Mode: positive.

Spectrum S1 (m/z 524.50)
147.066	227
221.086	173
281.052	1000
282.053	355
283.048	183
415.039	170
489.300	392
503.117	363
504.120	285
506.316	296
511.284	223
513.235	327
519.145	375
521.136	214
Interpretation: Reads as siloxane background ion. This scan alone may not settle the call. Observed at 7.6 min.

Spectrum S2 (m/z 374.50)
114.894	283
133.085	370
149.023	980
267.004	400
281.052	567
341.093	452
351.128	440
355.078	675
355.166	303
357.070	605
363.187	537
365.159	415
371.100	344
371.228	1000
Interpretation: Reads as siloxane background ion. This scan alone may not settle the call. Observed at 7.6 min.

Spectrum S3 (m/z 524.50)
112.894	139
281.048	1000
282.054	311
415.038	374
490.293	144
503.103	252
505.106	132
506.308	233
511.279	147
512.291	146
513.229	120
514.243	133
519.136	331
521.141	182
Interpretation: Reads as siloxane background ion. This scan alone may not settle the call. Observed at 7.6 min.

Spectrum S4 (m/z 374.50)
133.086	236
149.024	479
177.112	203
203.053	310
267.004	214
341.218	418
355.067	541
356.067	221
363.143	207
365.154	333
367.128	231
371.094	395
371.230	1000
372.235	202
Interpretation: Reads as siloxane background ion. This scan alone may not settle the call. Observed at 7.6 min.

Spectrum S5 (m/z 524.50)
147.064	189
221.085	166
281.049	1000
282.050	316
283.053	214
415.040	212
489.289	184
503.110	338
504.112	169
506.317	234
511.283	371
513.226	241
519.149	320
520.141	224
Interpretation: Reads as siloxane background ion. Observed at 7.6 min.

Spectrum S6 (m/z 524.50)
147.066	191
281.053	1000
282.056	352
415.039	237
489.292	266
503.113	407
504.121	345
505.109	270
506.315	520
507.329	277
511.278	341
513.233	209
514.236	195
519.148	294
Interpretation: Reads as siloxane background ion. This scan alone may not settle the call. Observed at 7.6 min.

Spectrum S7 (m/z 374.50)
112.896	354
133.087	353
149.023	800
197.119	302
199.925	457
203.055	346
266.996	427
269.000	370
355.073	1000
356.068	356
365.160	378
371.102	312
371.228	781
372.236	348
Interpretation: Reads as siloxane background ion. This scan alone may not settle the call. Observed at 7.6 min.

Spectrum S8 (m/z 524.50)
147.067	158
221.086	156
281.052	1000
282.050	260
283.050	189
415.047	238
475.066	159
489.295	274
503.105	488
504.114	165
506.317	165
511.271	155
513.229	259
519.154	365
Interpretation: Reads as siloxane background ion. This scan alone may not settle the call. Observed at 7.6 min.

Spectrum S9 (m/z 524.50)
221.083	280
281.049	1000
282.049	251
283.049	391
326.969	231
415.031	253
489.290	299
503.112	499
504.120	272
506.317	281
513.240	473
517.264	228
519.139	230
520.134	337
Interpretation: Reads as siloxane background ion. This scan alone may not settle the call. Observed at 7.7 min.

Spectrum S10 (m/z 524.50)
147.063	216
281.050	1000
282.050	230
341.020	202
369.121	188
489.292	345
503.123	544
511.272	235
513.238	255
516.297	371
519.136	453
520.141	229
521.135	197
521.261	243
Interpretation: Reads as siloxane background ion. This scan alone may not settle the call. Observed at 7.7 min.

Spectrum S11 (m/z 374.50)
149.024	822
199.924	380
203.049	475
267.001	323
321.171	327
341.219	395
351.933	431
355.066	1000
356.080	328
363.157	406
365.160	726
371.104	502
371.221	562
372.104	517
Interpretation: Reads as siloxane background ion. This scan alone may not settle the call. Observed at 7.7 min.

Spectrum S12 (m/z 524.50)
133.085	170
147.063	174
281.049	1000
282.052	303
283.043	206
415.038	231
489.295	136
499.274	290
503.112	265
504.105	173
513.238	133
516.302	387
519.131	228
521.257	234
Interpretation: Reads as siloxane background ion. This scan alone may not settle the call. Observed at 7.7 min.

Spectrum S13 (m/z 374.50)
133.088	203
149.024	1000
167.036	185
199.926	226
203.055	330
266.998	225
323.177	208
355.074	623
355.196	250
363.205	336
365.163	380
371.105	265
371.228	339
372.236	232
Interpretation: Reads as siloxane background ion. This scan alone may not settle the call. Observed at 7.7 min.

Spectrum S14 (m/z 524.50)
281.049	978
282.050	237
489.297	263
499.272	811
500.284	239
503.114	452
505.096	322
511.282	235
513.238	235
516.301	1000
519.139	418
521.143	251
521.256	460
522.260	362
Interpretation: Reads as siloxane background ion. This scan alone may not settle the call. Observed at 7.7 min.

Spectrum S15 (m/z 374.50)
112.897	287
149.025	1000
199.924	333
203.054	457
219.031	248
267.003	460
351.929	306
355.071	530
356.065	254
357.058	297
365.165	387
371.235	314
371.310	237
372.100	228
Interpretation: Reads as siloxane background ion. This scan alone may not settle the call. Observed at 7.7 min.

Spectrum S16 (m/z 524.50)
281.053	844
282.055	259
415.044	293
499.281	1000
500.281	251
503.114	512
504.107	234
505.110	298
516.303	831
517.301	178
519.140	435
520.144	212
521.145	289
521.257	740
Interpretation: Reads as siloxane background ion. This scan alone may not settle the call. Observed at 7.7 min.

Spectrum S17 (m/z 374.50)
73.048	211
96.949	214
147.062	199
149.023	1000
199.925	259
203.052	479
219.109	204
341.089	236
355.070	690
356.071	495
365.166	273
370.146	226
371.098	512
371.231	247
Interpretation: Reads as siloxane background ion. This scan alone may not settle the call. Observed at 7.7 min.

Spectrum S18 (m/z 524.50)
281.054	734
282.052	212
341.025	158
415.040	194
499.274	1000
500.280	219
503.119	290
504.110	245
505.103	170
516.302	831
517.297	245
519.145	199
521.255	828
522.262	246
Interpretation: Reads as siloxane background ion. This scan alone may not settle the call. Observed at 7.7 min.

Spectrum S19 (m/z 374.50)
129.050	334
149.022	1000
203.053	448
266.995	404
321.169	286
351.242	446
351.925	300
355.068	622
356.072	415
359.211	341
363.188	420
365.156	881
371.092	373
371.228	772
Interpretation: Reads as siloxane background ion. This scan alone may not settle the call. Observed at 7.7 min.

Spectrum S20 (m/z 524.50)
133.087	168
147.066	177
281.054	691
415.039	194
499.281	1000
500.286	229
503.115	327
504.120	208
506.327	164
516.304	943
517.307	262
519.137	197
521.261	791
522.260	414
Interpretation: Reads as siloxane background ion. This scan alone may not settle the call. Observed at 7.7 min.

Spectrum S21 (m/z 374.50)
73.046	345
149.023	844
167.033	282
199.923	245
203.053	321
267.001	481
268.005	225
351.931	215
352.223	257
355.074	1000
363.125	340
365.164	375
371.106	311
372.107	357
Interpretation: Reads as siloxane background ion. This scan alone may not settle the call. Observed at 7.8 min.

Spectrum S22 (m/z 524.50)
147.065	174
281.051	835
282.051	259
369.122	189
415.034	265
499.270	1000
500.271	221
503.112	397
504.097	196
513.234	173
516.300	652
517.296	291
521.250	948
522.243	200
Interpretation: Reads as siloxane background ion. This scan alone may not settle the call. Observed at 7.8 min.

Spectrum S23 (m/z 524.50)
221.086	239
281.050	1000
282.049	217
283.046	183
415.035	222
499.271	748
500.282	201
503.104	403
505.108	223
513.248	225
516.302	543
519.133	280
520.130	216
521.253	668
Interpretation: Reads as siloxane background ion. This scan alone may not settle the call. Observed at 7.8 min.

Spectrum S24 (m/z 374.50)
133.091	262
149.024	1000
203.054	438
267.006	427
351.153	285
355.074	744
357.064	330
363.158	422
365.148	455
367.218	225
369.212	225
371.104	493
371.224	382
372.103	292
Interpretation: Reads as siloxane background ion. This scan alone may not settle the call. Observed at 7.8 min.

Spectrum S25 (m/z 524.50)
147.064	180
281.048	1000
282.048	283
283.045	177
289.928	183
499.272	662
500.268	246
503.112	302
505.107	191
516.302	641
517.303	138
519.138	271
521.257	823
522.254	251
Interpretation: Reads as siloxane background ion. This scan alone may not settle the call. Observed at 7.8 min.

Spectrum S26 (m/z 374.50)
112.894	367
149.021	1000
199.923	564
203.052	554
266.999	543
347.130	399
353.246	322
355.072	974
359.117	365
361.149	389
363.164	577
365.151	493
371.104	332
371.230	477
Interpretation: Reads as siloxane background ion. This scan alone may not settle the call. Observed at 7.8 min.

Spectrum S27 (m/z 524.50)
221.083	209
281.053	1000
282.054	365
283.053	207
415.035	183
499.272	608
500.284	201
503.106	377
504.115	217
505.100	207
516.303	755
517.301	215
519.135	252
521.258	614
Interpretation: Reads as siloxane background ion. This scan alone may not settle the call. Observed at 7.8 min.

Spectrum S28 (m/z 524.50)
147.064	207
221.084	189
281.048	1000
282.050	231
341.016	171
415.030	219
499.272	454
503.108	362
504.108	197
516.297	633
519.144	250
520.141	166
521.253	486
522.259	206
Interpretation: Reads as siloxane background ion. This scan alone may not settle the call. Observed at 7.8 min.

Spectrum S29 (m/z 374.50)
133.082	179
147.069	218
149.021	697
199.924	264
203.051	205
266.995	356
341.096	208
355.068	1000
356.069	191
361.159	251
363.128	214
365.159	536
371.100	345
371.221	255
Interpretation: Reads as siloxane background ion. This scan alone may not settle the call. Observed at 7.8 min.

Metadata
Organism: Homo sapiens
Acquired on: TripleTOF 5600+
Study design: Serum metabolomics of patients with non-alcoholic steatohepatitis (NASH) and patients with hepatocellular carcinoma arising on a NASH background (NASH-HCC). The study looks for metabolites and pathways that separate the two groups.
Sample metadata: method: SWATH positive mode; material: serum; clinical group: NASH without carcinoma
Title: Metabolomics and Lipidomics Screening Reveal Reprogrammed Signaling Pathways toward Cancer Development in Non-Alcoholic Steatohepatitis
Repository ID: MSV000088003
